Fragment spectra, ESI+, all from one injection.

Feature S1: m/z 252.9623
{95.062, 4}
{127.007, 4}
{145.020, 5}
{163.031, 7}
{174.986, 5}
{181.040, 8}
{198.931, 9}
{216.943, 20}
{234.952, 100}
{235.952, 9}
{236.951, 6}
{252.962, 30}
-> Reads as inorganic or metal-containing ion. (p = 0.80). Observed at 1.1 min.

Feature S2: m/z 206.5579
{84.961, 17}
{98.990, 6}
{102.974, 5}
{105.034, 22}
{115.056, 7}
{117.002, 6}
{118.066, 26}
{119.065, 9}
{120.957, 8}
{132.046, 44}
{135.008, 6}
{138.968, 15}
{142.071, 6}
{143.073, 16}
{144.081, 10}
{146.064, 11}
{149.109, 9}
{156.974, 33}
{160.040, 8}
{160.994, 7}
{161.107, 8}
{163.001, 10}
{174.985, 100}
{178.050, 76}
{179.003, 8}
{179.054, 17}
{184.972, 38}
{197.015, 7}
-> Reads as inorganic or metal-containing ion. This scan alone may not settle the call. (p = 0.77). Observed at 1.1 min.

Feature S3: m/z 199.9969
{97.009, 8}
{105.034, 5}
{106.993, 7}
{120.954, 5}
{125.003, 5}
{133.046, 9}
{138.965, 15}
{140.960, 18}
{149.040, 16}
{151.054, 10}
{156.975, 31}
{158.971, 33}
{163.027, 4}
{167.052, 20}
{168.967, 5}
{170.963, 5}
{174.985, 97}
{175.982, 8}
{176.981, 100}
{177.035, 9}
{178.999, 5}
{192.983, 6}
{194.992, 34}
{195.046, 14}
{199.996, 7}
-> Reads as inorganic or metal-containing ion. (p = 0.80). Observed at 1.1 min.

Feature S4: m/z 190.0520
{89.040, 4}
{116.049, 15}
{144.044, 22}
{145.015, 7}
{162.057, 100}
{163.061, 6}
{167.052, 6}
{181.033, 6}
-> [M+H]+ of C10H7NO3, probably Kynurenic acid, O=C(O)c1cc(=O)c2ccccc2[nH]1. (p = 0.79). Observed at 1.1 min.
Annotated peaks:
116.049: C8H6N+ (C2H2O3 lost)
144.044: C9H6NO+ (CH2O2 lost)
162.057: C9H8NO2+ (CO lost)
Structure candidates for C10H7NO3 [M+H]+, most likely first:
Kynurenic acid, O=C(O)c1cc(=O)c2ccccc2[nH]1, p=0.79
8-hydroxy-2-quinolinecarboxylic acid, O=C(O)c1ccc2cccc(O)c2n1, p=0.05
other, p=0.16

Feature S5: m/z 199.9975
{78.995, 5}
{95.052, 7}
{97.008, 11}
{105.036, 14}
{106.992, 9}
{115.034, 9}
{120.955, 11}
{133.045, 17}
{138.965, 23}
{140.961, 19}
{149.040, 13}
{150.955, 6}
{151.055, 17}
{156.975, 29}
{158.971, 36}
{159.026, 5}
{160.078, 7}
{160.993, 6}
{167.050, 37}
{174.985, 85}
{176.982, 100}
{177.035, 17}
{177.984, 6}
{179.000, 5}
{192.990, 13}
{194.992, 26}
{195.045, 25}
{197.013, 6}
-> Reads as inorganic or metal-containing ion. (p = 0.80). Observed at 1.2 min.

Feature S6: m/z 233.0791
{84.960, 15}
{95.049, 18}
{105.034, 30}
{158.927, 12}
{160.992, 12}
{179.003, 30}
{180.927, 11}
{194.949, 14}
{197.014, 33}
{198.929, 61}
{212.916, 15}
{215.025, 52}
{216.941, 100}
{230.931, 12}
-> Reads as inorganic or metal-containing ion. This scan alone may not settle the call. (p = 0.73). Observed at 1.3 min.

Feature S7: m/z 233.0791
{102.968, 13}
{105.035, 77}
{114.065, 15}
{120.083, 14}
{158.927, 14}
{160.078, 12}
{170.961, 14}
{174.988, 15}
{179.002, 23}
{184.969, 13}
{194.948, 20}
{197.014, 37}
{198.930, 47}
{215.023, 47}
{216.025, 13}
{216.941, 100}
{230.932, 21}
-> The ion is C11H14NaO4+. Another ion of the same compound would help confirm this. Much of the strong signal is not assigned to this ion. Observed at 1.3 min.

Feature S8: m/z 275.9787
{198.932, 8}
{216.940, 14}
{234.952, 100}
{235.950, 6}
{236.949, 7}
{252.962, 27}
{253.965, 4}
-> Reads as inorganic or metal-containing ion. (p = 0.80). Observed at 1.3 min.

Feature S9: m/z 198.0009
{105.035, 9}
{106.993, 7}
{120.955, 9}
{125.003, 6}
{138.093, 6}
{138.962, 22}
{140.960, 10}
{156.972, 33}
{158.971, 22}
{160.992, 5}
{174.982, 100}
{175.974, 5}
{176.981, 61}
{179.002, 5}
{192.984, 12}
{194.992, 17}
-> Reads as inorganic or metal-containing ion. (p = 0.80). Observed at 1.4 min.

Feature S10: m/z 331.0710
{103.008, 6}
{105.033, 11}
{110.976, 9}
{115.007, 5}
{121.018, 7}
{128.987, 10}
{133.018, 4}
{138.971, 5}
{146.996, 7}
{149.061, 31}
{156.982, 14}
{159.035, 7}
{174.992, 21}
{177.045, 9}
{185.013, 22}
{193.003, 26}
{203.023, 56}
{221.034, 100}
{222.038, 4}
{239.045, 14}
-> Reads as calcium adduct ion (CaC12H19O8+). (p = 0.59). Observed at 1.4 min.

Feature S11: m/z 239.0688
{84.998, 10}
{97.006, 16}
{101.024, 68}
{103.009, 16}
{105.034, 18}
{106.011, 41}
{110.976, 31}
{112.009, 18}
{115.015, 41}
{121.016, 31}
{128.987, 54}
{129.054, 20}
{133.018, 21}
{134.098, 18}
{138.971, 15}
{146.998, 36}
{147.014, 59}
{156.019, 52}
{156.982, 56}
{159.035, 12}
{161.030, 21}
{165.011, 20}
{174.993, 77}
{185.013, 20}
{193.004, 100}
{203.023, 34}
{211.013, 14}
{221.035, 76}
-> Low-mass fragments fit 134.098 C9H12N+, 101.024 C4H5O3+. Observed at 1.5 min.

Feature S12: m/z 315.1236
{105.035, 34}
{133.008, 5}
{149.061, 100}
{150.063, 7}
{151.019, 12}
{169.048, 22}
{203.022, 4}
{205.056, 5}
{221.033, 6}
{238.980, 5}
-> [M+H]+ of C18H18O5; best candidate, uncertain: Diethylene glycol dibenzoate, O=C(OCCOCCOC(=O)c1ccccc1)c1ccccc1. (p = 0.67). Observed at 1.6 min.
Annotated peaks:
105.035: C7H5O+
149.061: C9H9O2+
Structure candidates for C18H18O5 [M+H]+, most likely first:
Diethylene glycol dibenzoate, O=C(OCCOCCOC(=O)c1ccccc1)c1ccccc1, p=0.67
other, p=0.33

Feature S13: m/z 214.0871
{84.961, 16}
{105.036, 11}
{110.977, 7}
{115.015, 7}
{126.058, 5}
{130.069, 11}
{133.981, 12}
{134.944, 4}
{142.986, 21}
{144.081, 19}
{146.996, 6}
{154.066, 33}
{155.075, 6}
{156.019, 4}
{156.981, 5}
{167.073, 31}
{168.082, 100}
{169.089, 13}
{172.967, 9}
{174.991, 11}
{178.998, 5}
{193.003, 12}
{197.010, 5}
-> Likely formula C13H11NO2 ([M+H]+, ion C13H12NO2+). This scan alone may not settle the call. (p = 0.76). Observed at 1.7 min.
Annotated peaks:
144.081: C10H10N+ (C3H2O2 lost)
154.066: C11H8N+ (C2H4O2 lost)
167.073: C12H9N+•
168.082: C12H10N+ (CH2O2 lost)
169.089: C12H11N+•

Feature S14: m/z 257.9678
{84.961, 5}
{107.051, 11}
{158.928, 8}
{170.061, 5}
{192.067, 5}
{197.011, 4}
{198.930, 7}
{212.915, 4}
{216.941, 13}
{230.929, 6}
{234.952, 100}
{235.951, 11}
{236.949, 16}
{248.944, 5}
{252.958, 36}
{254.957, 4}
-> Reads as inorganic or metal-containing ion. (p = 0.80). Observed at 1.7 min.

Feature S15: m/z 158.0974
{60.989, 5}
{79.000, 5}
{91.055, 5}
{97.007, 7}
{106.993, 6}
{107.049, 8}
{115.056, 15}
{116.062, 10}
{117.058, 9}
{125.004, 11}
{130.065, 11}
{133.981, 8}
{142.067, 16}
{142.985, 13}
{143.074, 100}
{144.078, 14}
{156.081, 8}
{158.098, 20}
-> The ion is C11H12N+. This scan alone may not settle the call. (p = 0.93). Observed at 1.8 min.
Annotated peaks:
91.055: C7H7+ (C4H5N lost)
130.065: C9H8N+ (C2H4 lost)
142.067: C10H8N+ (CH4 lost)
143.074: C10H9N+•
158.098: C11H12N+ precursor

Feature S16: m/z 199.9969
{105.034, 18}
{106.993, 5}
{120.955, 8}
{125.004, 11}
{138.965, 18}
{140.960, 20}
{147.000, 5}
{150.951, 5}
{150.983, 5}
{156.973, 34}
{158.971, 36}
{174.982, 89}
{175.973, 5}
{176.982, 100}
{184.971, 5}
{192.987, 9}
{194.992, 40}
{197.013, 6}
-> Reads as inorganic or metal-containing ion. (p = 0.80). Observed at 1.8 min.

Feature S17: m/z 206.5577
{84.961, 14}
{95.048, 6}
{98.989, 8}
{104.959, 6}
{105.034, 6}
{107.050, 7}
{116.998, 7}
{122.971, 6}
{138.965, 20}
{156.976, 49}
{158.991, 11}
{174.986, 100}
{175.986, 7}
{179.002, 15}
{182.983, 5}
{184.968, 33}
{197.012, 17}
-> Reads as inorganic or metal-containing ion. (p = 0.80). Observed at 1.8 min.

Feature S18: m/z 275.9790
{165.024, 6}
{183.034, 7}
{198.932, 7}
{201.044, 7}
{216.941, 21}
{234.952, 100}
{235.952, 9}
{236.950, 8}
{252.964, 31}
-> Reads as inorganic or metal-containing ion. (p = 0.80). Observed at 1.8 min.

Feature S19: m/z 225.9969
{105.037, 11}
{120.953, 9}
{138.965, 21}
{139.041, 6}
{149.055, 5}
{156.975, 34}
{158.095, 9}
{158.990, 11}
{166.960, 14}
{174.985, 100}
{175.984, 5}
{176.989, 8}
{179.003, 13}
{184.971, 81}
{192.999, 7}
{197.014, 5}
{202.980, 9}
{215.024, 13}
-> Reads as inorganic or metal-containing ion. (p = 0.80). Observed at 1.8 min.

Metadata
Organism or sample type: Homo sapiens
Acquired on: impact
This injection: extract: methanol-water (1:1); clinical group: type 1 diabetes; material: feces; method: C18 reverse phase, positive ESI, Bruker Maxis Impact
Project: SEED Grants - - Fecal
